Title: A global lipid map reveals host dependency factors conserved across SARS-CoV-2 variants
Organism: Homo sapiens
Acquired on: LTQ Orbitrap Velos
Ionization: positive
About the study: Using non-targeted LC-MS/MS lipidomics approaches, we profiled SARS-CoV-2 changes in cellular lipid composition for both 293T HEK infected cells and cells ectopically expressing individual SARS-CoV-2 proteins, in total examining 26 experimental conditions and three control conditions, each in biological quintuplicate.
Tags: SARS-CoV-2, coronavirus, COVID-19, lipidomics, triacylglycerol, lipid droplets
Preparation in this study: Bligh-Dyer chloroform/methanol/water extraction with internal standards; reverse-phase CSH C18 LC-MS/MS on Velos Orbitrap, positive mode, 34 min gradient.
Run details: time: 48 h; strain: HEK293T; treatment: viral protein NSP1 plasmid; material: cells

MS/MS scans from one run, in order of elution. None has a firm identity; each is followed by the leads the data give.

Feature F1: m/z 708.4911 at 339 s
Dominant, > 30 %: 133.0862 [C6H13O3+] 233.1903 [C16H25O+] 277.2168 [C18H29O2+]
Intermediate, 10–30 %: 121.0652 [C8H9O+] 147.0806 [C10H11O+] 165.0913 [C10H13O2+] 177.1134 [C8H17O4+] 184.0735 [C9H12O4+•]
Minor, ≤ 10 %: 131.0702 [C6H11O3+] 149.0960 [C10H13O+] 175.0965 [C8H15O4+] 191.1069 [C12H15O2+] 209.1177 [C12H17O3+] 231.1749 [C16H23O+] 328.0267 481.1512 488.1030 694.1830
Which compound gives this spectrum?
C36H70NO12+; most likely C36H66O12 as [M+NH4]+. No structure assigned. Confidence 0.88.
Candidates for C36H66O12 [M+NH4]+, with the chance of each: Octoxynol-11, CC(C)(C)CC(C)(C)c1ccc(OCCOCCOCCOCCOCCOCCOCCOCCOCCOCCOCCO)cc1 0.44; CCCCCCCCc1ccc(OCCOCCOCCOCCOCCOCCOCCOCCOCCOCCOCCO)cc1 0.20; other 0.36

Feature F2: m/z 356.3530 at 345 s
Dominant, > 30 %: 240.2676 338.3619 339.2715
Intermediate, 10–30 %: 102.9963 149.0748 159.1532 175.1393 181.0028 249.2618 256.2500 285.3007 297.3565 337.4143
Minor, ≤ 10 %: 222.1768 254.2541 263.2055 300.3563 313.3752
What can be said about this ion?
Best ion formula, uncertain: C22H46NO2+. Some main peaks are unassigned, so the spectrum may be mixed.

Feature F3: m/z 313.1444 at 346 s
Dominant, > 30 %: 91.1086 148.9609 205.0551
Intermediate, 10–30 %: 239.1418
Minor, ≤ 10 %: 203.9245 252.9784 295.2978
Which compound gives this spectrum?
The ion is C19H21O4+. A better scan would help confirm this. Some main peaks are unassigned, so the spectrum may be mixed.

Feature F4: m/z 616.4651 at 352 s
Dominant, > 30 %: 133.0866 [C6H13O3+]
Intermediate, 10–30 %: 117.0914 [C6H13O2+] 177.1128 [C8H17O4+]
Minor, ≤ 10 %: 99.1172 102.0493 141.1643 [C10H21+] 185.1900 [C12H25O+] 221.1407 229.2176 239.1672 240.2230 261.9300 273.2431 [C16H33O3+] 323.9846 379.1400 379.1838 460.7398 586.9141
What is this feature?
Tentatively CCCCCCCCCCOCCOCCOCCOCCOCCOCCOCCOCCOCCOCCO or a related isomer (C30H62O11, [M+NH4]+). Class: Organooxygen compounds. Confidence 0.56.
Candidates for C30H62O11 [M+NH4]+, with the chance of each: CCCCCCCCCCOCCOCCOCCOCCOCCOCCOCCOCCOCCOCCO 0.56; other 0.44

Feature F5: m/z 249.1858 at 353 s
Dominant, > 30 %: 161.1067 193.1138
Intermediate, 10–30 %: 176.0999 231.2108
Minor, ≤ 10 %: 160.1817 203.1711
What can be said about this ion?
The ion is C16H25O2+. A better scan would help confirm this. Some main peaks are unassigned, so the spectrum may be mixed.

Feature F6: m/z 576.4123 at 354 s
Dominant, > 30 %: 133.0864 [C6H13O3+] 165.0914 [C10H13O2+] 233.1905 [C16H25O+] 277.2170 [C18H29O2+]
Intermediate, 10–30 %: 121.0650 [C8H9O+] 177.1126 [C8H17O4+] 209.1186 [C12H17O3+] 447.2587 [C22H39O9+]
Minor, ≤ 10 %: 131.0709 [C6H11O3+] 147.0810 [C10H11O+] 149.0973 [C10H13O+] 175.0975 [C8H15O4+] 191.1075 [C12H15O2+] 221.1398 [C10H21O5+] 259.2067 [C18H27O+] 321.2439 359.2091 559.3896
What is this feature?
Tentatively Anapoe-X-114, CC(C)(C)CC(C)(C)c1ccc(OCCOCCOCCOCCOCCOCCOCCOCCO)cc1 (C30H54O9, [M+NH4]+). Class: Benzene and substituted derivatives. Confidence 0.60.
Candidates for C30H54O9 [M+NH4]+, with the chance of each: Anapoe-X-114, CC(C)(C)CC(C)(C)c1ccc(OCCOCCOCCOCCOCCOCCOCCOCCO)cc1 0.60; other 0.40

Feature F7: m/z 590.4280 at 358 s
Dominant, > 30 %: 133.0863 247.2062 [C17H27O+] 291.2331 [C19H31O2+]
Intermediate, 10–30 %: 121.0652 [C8H9O+] 165.0911 [C10H13O2+] 177.1126 209.1173 [C12H17O3+] 335.2599
Minor, ≤ 10 %: 114.8638 146.1273 147.0802 [C10H11O+] 149.0964 [C10H13O+] 178.8119 226.9564 273.2209 371.1632 383.9362 443.4557
Identity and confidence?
Tentatively CCCCCCCCCc1ccc(OCCOCCOCCOCCOCCOCCOCCOCCO)cc1 or a related isomer (C31H56O9, [M+NH4]+). Confidence 0.52.
Candidates for C31H56O9 [M+NH4]+, with the chance of each: CCCCCCCCCc1ccc(OCCOCCOCCOCCOCCOCCOCCOCCO)cc1 0.29; CCC(C)CCC(CC)c1ccc(OCCOCCOCCOCCOCCOCCOCCOCCO)cc1 0.04; CCCCCCC(C)(C)c1ccc(OCCOCCOCCOCCOCCOCCOCCOCCO)cc1 0.04; CCCCC(CCCC)c1ccc(OCCOCCOCCOCCOCCOCCOCCOCCO)cc1 0.03; other 0.60

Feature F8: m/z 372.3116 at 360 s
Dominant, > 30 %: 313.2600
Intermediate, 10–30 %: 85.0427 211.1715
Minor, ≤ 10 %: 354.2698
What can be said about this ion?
The ion is C21H42NO4+. A better scan would help confirm this.

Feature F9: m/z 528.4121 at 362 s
Dominant, > 30 %: 133.0864 [C6H13O3+] 177.1128 [C8H17O4+]
Intermediate, 10–30 %: 229.2173 [C14H29O2+]
Minor, ≤ 10 %: 99.1172 [C7H15+] 117.0914 [C6H13O2+] 131.0712 141.1646 [C10H21+] 185.1912 [C12H25O+] 221.1392 [C10H21O5+] 273.2416 371.1632 371.2269
Which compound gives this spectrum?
Tentatively CCCCCCCCCCOCCOCCOCCOCCOCCOCCOCCOCCO or a related isomer (C26H54O9, [M+NH4]+). Class: Organooxygen compounds. Confidence 0.53.
Candidates for C26H54O9 [M+NH4]+, with the chance of each: CCCCCCCCCCOCCOCCOCCOCCOCCOCCOCCOCCO 0.53; CC(C)CCCCCCCOCCOCCOCCOCCOCCOCCOCCOCCO 0.04; other 0.43

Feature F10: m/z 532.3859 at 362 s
Dominant, > 30 %: 133.0862 165.0913 [C10H13O2+] 177.1126 233.1903 [C16H25O+ (piece *CCOc1ccc(C(C)(C)CC(C)(C)C)cc1)] 277.2166 [C18H29O2+ (piece *CCOCCOc1ccc(C(C)(C)CC(C)(C)C)cc1)] 403.2328 [C20H35O8+ (piece *c1ccc(OCCOCCOCCOCCOCCOCCOCCO)cc1)]
Intermediate, 10–30 %: 121.0649 [C8H9O+] 209.1175 [C12H17O3+] 321.2424 515.3574 [C28H51O8+ loss of NH3]
Minor, ≤ 10 %: 131.0706 [C6H11O3+] 147.0804 [C10H11O+] 149.0969 191.1078 [C12H15O2+] 221.1386 259.2064 [C18H27O+] 315.1814 [C16H27O6+] 359.2082 [C18H31O7+]
Which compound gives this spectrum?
Likely CC(C)(C)CC(C)(C)c1ccc(OCCOCCOCCOCCOCCOCCOCCO)cc1 (C28H50O8, [M+NH4]+). Class: Benzene and substituted derivatives. Confidence 0.74.
Candidates for C28H50O8 [M+NH4]+, with the chance of each: CC(C)(C)CC(C)(C)c1ccc(OCCOCCOCCOCCOCCOCCOCCO)cc1 0.74; other 0.26

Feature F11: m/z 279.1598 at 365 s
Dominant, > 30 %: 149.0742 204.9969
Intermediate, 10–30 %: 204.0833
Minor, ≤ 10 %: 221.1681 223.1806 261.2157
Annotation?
The ion is C16H23O4+. A better scan would help confirm this. Some main peaks are unassigned, so the spectrum may be mixed.

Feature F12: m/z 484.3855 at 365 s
Dominant, > 30 %: 133.0862 [C6H13O3+] 177.1124 [C8H17O4+]
Intermediate, 10–30 %: 229.2167 [C14H29O2+] 327.2023 [C14H31O8+] 467.3590 [C24H51O8+ loss of NH3]
Minor, ≤ 10 %: 99.1171 117.0908 [C6H13O2+] 141.1641 [C10H21+] 185.1909 [C12H25O+] 221.1388 [C10H21O5+] 239.1483 273.2426 283.1756 [C12H27O7+] 484.3804 [precursor]
Identity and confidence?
Tentatively CCCCCCCCCCOCCOCCOCCOCCOCCOCCOCCO or a related isomer (C24H50O8, [M+NH4]+). Class: Organooxygen compounds. Confidence 0.55.
Candidates for C24H50O8 [M+NH4]+, with the chance of each: CCCCCCCCCCOCCOCCOCCOCCOCCOCCOCCO 0.55; CC(C)CCCCCCCOCCOCCOCCOCCOCCOCCOCCO 0.04; other 0.41

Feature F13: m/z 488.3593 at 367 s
Dominant, > 30 %: 121.0651 [C8H9O+] 133.0863 165.0915 [C10H13O2+] 177.1129 209.1180 [C12H17O3+] 233.1904 [C16H25O+ (piece *CCOc1ccc(C(C)(C)CC(C)(C)C)cc1)] 277.2170 359.2074 [C18H31O7+ (piece *c1ccc(OCCOCCOCCOCCOCCOCCO)cc1)]
Intermediate, 10–30 %: 271.1558 471.3347
Minor, ≤ 10 %: 147.0812 [C10H11O+] 219.0140 259.2076 313.9360 315.1793 321.2451 417.0715 426.8938
What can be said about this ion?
Likely CC(C)(C)CC(C)(C)c1ccc(OCCOCCOCCOCCOCCOCCO)cc1 (C26H46O7, [M+NH4]+). Class: Benzene and substituted derivatives. Confidence 0.72.
Candidates for C26H46O7 [M+NH4]+, with the chance of each: CC(C)(C)CC(C)(C)c1ccc(OCCOCCOCCOCCOCCOCCO)cc1 0.72; other 0.28

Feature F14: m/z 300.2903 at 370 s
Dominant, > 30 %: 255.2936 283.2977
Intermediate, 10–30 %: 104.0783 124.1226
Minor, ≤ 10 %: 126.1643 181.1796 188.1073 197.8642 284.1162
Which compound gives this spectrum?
Best ion formula, uncertain: C18H38NO2+. Some main peaks are unassigned, so the spectrum may be mixed.

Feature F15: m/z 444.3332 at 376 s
Dominant, > 30 %: 133.0862 165.0913 [C10H13O2+] 315.1805 [C16H27O6+ (piece *c1ccc(OCCOCCOCCOCCOCCO)cc1)]
Intermediate, 10–30 %: 121.0649 [C8H9O+] 177.1121 209.1175 [C12H17O3+] 233.1908 [C16H25O+ (piece *CCOc1ccc(C(C)(C)CC(C)(C)C)cc1)] 277.2168 427.3045
Minor, ≤ 10 %: 147.0812 [C10H11O+] 227.1278 [C12H19O4+] 271.1533 321.2426
Best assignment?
Likely CC(C)(C)CC(C)(C)c1ccc(OCCOCCOCCOCCOCCO)cc1 (C24H42O6, [M+NH4]+). Class: Benzene and substituted derivatives. Confidence 0.71.
Candidates for C24H42O6 [M+NH4]+, with the chance of each: CC(C)(C)CC(C)(C)c1ccc(OCCOCCOCCOCCOCCO)cc1 0.71; CCCCCC(C)(C)c1ccc(OCCOCCOCCOCCOCCO)cc1 0.04; other 0.25

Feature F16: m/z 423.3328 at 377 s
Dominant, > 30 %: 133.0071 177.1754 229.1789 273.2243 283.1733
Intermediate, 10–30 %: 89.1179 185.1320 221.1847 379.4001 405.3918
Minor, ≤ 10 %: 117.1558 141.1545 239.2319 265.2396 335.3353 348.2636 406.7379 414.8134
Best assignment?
Best ion formula, uncertain: C22H47O7+. A better scan would help confirm this. Some main peaks are unassigned, so the spectrum may be mixed.

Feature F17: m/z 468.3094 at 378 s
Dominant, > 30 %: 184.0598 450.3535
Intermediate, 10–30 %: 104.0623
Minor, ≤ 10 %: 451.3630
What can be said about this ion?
Best ion formula, uncertain: C22H47NO7P+. A better scan would help confirm this. Some main peaks are unassigned, so the spectrum may be mixed.

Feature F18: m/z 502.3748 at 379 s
Dominant, > 30 %: 121.0652 [C8H9O+] 133.0863 165.0914 [C10H13O2+] 247.2052 [C17H27O+] 291.2320 359.2075 [C18H31O7+]
Intermediate, 10–30 %: 177.1122 209.1176 [C12H17O3+]
Minor, ≤ 10 %: 102.0088 147.0807 [C10H11O+] 149.0961 227.1275 271.1536 315.1788 332.3529 370.6608 388.9067 485.3454
Annotation?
Tentatively CCCCCCCCCc1ccc(OCCOCCOCCOCCOCCOCCO)cc1 or a related isomer (C27H48O7, [M+NH4]+). Class: Benzene and substituted derivatives. Confidence 0.51.
Candidates for C27H48O7 [M+NH4]+, with the chance of each: CCCCCCCCCc1ccc(OCCOCCOCCOCCOCCOCCO)cc1 0.37; CCCCCCC(C)(C)c1ccc(OCCOCCOCCOCCOCCOCCO)cc1 0.29; CCC(C)CCC(CC)c1ccc(OCCOCCOCCOCCOCCOCCO)cc1 0.04; other 0.30

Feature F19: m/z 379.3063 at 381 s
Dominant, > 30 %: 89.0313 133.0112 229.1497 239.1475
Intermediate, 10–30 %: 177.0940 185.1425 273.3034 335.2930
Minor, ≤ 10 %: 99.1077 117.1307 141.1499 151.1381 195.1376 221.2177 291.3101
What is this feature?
The ion is C20H43O6+. A better scan would help confirm this. Some main peaks are unassigned, so the spectrum may be mixed.

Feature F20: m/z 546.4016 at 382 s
Dominant, > 30 %: 121.0652 [C8H9O+] 133.0863 165.0915 [C10H13O2+] 247.2063 [C17H27O+] 291.2329 [C19H31O2+]
Intermediate, 10–30 %: 147.0809 [C10H11O+] 177.1129 209.1170 [C12H17O3+] 403.2346 [C20H35O8+]
Minor, ≤ 10 %: 100.0002 149.0968 [C10H13O+] 191.1074 273.2226 [C19H29O+] 315.1837 318.0894 335.2611 464.7583 529.3748 [C29H53O8+ loss of NH3]
Identity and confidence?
Tentatively CCCCCCCCCc1ccc(OCCOCCOCCOCCOCCOCCOCCO)cc1 or a related isomer (C29H52O8, [M+NH4]+). Confidence 0.51.
Candidates for C29H52O8 [M+NH4]+, with the chance of each: CCCCCCCCCc1ccc(OCCOCCOCCOCCOCCOCCOCCO)cc1 0.21; CCCCCCC(C)(C)c1ccc(OCCOCCOCCOCCOCCOCCOCCO)cc1 0.17; other 0.62

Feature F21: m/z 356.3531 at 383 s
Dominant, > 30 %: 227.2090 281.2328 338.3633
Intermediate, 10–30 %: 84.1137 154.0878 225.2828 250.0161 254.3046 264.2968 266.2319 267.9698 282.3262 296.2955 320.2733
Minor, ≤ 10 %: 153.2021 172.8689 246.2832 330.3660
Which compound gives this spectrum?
Best ion formula, uncertain: C22H46NO2+. Some main peaks are unassigned, so the spectrum may be mixed.

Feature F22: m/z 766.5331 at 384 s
Dominant, > 30 %: 133.0863 [C6H13O3+] 247.2065 [C17H27O+] 291.2328 [C19H31O2+]
Intermediate, 10–30 %: 121.0658 [C8H9O+] 147.0815 [C10H11O+] 149.0974 165.0927 177.1125 [C8H17O4+] 273.2236
Minor, ≤ 10 %: 131.0710 [C6H11O3+] 184.0749 209.1178 [C12H17O3+] 310.3515 323.9835 383.0741 431.3786 435.7282 737.6499
What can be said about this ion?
Tentatively CCCCCCCCCc1ccc(OCCOCCOCCOCCOCCOCCOCCOCCOCCOCCOCCOCCO)cc1 or a related isomer (C39H72O13, [M+NH4]+). Class: Phenol ethers. Confidence 0.52.
Candidates for C39H72O13 [M+NH4]+, with the chance of each: CCCCCCCCCc1ccc(OCCOCCOCCOCCOCCOCCOCCOCCOCCOCCOCCOCCO)cc1 0.36; CCC(C)CCC(CC)c1ccc(OCCOCCOCCOCCOCCOCCOCCOCCOCCOCCOCCOCCO)cc1 0.04; CCCCCCC(C)(C)c1ccc(OCCOCCOCCOCCOCCOCCOCCOCCOCCOCCOCCOCCO)cc1 0.03; other 0.57

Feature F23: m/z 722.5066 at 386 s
Dominant, > 30 %: 133.0863 [C6H13O3+] 247.2063 [C17H27O+] 291.2325 [C19H31O2+]
Intermediate, 10–30 %: 121.0651 [C8H9O+] 165.0915 [C10H13O2+] 177.1121 [C8H17O4+]
Minor, ≤ 10 %: 117.0904 [C6H13O2+] 131.0705 [C6H11O3+] 131.1533 147.0798 149.0967 [C10H13O+] 191.1075 [C12H15O2+] 193.1235 [C12H17O2+] 209.1180 [C12H17O3+] 218.8100 229.0937 555.1694 587.3035
Best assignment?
Tentatively CCCCCCCCCc1ccc(OCCOCCOCCOCCOCCOCCOCCOCCOCCOCCOCCO)cc1 or a related isomer (C37H68O12, [M+NH4]+). Class: Phenol ethers. Confidence 0.52.
Candidates for C37H68O12 [M+NH4]+, with the chance of each: CCCCCCCCCc1ccc(OCCOCCOCCOCCOCCOCCOCCOCCOCCOCCOCCO)cc1 0.39; CCCCCCC(C)(C)c1ccc(OCCOCCOCCOCCOCCOCCOCCOCCOCCOCCOCCO)cc1 0.05; CCC(C)CCC(CC)c1ccc(OCCOCCOCCOCCOCCOCCOCCOCCOCCOCCOCCO)cc1 0.05; CCCCCC(C)(CC)c1ccc(OCCOCCOCCOCCOCCOCCOCCOCCOCCOCCOCCO)cc1 0.04; other 0.47

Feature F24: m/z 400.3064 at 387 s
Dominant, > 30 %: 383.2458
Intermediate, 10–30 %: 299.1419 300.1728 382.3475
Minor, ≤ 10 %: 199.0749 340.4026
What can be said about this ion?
The ion is C22H42NO5+. A better scan would help confirm this. Some main peaks are unassigned, so the spectrum may be mixed.

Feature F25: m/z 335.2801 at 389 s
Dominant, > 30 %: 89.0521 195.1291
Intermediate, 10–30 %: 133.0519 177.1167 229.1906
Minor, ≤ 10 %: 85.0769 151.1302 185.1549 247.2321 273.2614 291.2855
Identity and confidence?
The ion is C18H39O5+. A better scan would help confirm this. Some main peaks are unassigned, so the spectrum may be mixed.
